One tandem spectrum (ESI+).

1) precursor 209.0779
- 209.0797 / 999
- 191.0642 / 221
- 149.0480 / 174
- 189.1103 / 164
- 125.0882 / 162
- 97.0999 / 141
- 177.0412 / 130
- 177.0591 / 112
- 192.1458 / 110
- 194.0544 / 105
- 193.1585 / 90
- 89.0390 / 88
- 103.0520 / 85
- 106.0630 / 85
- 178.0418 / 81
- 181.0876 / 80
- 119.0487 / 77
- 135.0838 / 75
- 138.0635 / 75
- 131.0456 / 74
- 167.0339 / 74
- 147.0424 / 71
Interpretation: Ion formula C11H13O4+; adduct and structure open. This scan alone may not settle the call. tR 3.1 min.

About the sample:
Species: Homo sapiens
Mass spectrometer: maXis
Sample: material: skin swab; clinical group: deceased; method: reverse phase C18, positive ESI, maXis II; treatment: decomposition of donor body outdoors; extract: 80% methanol
Title: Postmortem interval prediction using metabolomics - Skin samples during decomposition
